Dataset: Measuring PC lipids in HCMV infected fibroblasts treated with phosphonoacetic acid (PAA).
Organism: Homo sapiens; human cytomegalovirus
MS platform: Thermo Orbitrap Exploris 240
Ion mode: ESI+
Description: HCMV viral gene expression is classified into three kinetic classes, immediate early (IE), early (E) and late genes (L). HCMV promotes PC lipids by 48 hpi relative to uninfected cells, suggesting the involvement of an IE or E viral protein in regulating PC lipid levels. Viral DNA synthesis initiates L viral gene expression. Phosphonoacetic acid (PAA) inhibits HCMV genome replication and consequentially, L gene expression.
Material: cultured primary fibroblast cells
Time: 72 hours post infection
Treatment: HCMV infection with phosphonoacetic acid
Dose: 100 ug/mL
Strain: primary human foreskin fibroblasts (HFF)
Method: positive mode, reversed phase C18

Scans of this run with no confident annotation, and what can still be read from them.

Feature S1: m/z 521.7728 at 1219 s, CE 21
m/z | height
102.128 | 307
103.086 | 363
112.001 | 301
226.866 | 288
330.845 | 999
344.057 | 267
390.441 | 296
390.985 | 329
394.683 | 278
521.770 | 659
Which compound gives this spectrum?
Unknown.

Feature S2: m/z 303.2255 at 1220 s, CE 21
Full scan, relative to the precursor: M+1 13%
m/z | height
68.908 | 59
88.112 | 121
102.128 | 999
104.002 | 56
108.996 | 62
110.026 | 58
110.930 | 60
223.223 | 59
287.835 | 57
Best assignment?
Unassigned.

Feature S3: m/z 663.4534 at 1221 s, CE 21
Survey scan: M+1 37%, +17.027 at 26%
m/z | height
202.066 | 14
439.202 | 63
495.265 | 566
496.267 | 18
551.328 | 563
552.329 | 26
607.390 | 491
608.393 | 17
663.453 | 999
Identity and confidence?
[M+H]+ of C42H63O4P; probably Tris(2,4-di-tert-butylphenyl)phosphate, CC(C)(C)c1ccc(OP(=O)(Oc2ccc(C(C)(C)C)cc2C(C)(C)C)Oc2ccc(C(C)(C)C)cc2C(C)(C)C)c(C(C)(C)C)c1 or a near isomer. (p = 0.75).
Chance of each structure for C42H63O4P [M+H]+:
- Tris(2,4-di-tert-butylphenyl)phosphate, CC(C)(C)c1ccc(OP(=O)(Oc2ccc(C(C)(C)C)cc2C(C)(C)C)Oc2ccc(C(C)(C)C)cc2C(C)(C)C)c(C(C)(C)C)c1 (40%)
- tris(3,5-ditert-butylphenyl) phosphate, CC(C)(C)c1cc(OP(=O)(Oc2cc(C(C)(C)C)cc(C(C)(C)C)c2)Oc2cc(C(C)(C)C)cc(C(C)(C)C)c2)cc(C(C)(C)C)c1 (4%)
- none of these (56%)

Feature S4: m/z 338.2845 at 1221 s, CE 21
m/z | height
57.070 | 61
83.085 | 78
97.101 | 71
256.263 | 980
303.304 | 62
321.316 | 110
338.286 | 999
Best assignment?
Not annotated. The spectrum may be mixed.

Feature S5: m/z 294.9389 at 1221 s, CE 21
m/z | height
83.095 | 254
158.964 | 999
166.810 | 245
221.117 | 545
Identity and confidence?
Likely salt cluster ion: C4O4F6Na3+. A better scan would help confirm this. (p = 0.93)

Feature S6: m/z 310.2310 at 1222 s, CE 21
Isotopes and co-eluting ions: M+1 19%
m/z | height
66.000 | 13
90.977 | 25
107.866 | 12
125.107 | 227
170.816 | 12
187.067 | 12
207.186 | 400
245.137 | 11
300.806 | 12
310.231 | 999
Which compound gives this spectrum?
Tentative composition C17H32N3S+. (p = 0.56).
Chance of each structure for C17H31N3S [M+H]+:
- N,N'-dicyclohexylthiomorpholine-4-carboximidamide, C1CCC(N=C(NC2CCCCC2)N2CCSCC2)CC1 (46%)
- none of these (54%)

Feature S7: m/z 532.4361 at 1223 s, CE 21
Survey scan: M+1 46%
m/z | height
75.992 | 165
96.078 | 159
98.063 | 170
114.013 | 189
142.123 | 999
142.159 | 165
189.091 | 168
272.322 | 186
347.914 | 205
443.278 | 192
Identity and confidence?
Ranked ion formulas (unconfirmed): C33H58NO4+ (score 0.60, explains 38%). Under C33H58NO4+: fragment formulas: 189.091 C12H13O2+, 142.159 C9H20N+, 142.123 C8H16NO+.

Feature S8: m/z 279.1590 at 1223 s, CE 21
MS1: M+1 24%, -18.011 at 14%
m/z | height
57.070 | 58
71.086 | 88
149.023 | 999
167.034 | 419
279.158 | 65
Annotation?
Fragments: 167.034 C8H7O4+, 149.023 C8H5O3+, 71.086 C5H11+, 57.070 C4H9+. [M+H]+ of C16H22O4; best candidate, uncertain: MEHP, CCCCC(CC)COC(=O)c1ccccc1C(=O)O. (p = 0.67).
Chance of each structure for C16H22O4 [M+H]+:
- MEHP, CCCCC(CC)COC(=O)c1ccccc1C(=O)O (67%)
- Octyl hydrogen phthalate, CCCCCCCCOC(=O)c1ccccc1C(=O)O (4%)
- none of these (29%)

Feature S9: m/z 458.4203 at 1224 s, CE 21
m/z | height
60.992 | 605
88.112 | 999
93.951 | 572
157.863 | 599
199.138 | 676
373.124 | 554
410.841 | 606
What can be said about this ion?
Peaks explained: 88.112 C5H14N+, 60.992 CHO3+. Tentative composition C27H56NO4+. Some main peaks are unassigned, so the spectrum may be mixed.

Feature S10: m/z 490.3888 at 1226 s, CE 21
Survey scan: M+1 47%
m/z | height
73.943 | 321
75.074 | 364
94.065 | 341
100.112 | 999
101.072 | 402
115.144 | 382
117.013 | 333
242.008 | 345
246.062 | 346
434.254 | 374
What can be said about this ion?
Main product ions: 100.112 C6H14N+, 94.065 C6H8N+. Tentative composition C30H52NO4+. Some main peaks are unassigned, so the spectrum may be mixed.

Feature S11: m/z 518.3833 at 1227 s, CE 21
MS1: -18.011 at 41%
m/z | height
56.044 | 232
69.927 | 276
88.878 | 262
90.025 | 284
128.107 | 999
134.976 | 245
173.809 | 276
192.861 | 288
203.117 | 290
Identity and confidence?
Tentative composition C31H52NO5+. A better scan would help confirm this. Some main peaks are unassigned, so the spectrum may be mixed.

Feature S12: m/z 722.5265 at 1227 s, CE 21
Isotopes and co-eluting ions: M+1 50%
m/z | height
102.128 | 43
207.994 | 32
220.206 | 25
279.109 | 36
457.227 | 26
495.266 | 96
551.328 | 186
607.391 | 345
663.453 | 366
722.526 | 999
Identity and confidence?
Mass differences fit C3H9N to 663.453.

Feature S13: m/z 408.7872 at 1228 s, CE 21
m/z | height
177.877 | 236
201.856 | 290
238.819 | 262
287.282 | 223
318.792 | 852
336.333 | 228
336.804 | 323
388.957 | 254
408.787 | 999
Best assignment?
Reads as inorganic or metal-containing ion. (p = 0.65)

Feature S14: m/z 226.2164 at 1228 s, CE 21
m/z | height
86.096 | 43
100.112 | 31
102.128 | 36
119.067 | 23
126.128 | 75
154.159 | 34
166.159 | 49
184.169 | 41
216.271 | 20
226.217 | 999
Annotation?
Tentative composition C14H28NO+. (p = 0.84) The spectrum may be mixed.

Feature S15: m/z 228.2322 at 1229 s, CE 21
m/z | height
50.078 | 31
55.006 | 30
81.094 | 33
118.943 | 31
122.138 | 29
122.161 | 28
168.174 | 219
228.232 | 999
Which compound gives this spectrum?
C14H30NO+; most likely C14H29NO as [M+H]+. No structure assigned. (p = 0.77)

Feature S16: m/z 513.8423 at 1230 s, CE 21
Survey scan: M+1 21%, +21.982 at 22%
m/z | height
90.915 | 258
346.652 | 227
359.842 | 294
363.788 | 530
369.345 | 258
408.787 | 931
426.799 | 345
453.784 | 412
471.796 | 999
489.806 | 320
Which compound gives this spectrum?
Reads as inorganic or metal-containing ion. (p = 0.80)

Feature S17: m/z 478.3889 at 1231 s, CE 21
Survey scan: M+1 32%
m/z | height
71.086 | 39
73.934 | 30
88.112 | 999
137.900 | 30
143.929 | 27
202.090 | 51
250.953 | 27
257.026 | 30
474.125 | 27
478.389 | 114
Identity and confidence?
Tentative composition C29H52NO4+. A better scan would help confirm this. (p = 0.84)

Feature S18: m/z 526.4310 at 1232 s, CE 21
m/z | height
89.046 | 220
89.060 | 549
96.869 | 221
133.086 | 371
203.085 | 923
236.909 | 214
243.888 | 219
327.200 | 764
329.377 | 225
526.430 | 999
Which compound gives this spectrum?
Tentative composition C27H60NO8+. This spectrum alone may not be enough to confirm it.

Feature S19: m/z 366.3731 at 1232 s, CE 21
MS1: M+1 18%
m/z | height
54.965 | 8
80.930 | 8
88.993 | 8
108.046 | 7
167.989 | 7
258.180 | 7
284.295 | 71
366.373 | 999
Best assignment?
Tentative composition C24H48NO+. (p = 0.62).
Chance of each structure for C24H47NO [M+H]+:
- N-cyclohexyloctadecanamide, CCCCCCCCCCCCCCCCCC(=O)NC1CCCCC1 (12%)
- none of these (88%)

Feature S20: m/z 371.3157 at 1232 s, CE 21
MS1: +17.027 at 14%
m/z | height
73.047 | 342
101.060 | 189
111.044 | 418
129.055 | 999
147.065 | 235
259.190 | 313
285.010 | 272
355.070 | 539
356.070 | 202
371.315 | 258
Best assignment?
[M+H]+ of C22H42O4; best candidate, uncertain: Di(2-ethylhexyl) adipate, CCCCC(CC)COC(=O)CCCCC(=O)OCC(CC)CCCC. A better scan would help confirm this. (p = 0.53).
Chance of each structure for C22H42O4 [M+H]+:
- Di(2-ethylhexyl) adipate, CCCCC(CC)COC(=O)CCCCC(=O)OCC(CC)CCCC (53%)
- Dioctyl adipate, CCCCCCCCOC(=O)CCCCC(=O)OCCCCCCCC (11%)
- bis(6-methylheptyl) hexanedioate, CC(C)CCCCCOC(=O)CCCCC(=O)OCCCCCC(C)C (4%)
- none of these (32%)

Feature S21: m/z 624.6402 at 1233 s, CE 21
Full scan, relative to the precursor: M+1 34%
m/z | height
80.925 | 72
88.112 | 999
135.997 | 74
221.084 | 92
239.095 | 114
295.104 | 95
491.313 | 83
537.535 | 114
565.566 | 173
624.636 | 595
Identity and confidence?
Ranked ion formulas (unconfirmed): C39H82N3O2+ (score 0.18, explains 44%). Mass differences fit C3H9N to 565.566.

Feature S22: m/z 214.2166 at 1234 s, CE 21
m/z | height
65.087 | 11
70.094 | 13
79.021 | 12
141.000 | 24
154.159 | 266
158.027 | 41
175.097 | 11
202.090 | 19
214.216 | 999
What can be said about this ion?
Tentative composition C13H28NO+. This spectrum alone may not be enough to confirm it. (p = 0.84)

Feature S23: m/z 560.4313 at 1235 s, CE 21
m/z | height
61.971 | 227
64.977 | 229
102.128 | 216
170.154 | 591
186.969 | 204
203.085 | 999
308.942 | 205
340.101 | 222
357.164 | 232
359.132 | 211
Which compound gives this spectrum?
Ranked ion formulas (unconfirmed): C34H58NO5+ (score 0.10, explains 31%).

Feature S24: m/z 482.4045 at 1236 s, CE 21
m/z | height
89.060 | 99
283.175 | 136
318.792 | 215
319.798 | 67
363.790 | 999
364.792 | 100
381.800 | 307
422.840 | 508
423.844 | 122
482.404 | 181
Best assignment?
Tentative composition C25H56NO7+. This spectrum alone may not be enough to confirm it. Some main peaks are unassigned, so the spectrum may be mixed. The spectrum may be mixed.

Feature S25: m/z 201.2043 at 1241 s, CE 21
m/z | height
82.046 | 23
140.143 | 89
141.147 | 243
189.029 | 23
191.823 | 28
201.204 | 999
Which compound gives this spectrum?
The ion is C12H26NO+. What was isolated is the M+1 isotope of that ion.

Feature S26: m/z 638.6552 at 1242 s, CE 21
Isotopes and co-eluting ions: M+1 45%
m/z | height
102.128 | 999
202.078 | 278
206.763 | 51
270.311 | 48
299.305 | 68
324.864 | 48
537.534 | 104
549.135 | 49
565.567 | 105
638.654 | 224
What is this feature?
Ranked ion formulas (unconfirmed): C40H84N3O2+ (score 0.38, explains 62%).

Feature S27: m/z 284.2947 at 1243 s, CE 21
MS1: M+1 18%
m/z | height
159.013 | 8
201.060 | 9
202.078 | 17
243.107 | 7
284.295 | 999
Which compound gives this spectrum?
The ion is C18H38NO+. May be an in-source fragment.

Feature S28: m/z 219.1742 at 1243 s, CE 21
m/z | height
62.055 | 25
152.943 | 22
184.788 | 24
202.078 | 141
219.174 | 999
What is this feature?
Tentative composition C15H23O+. A better scan would help confirm this.

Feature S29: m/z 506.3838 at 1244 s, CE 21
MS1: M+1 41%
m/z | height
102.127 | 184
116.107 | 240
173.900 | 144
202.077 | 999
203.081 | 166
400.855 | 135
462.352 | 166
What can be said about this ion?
Tentative composition C30H52NO5+. A better scan would help confirm this. (p = 0.87)

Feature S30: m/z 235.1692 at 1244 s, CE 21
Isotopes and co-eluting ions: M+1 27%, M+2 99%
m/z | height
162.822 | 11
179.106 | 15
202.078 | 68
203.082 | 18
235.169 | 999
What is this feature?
The ion is C15H23O2+. A better scan would help confirm this.
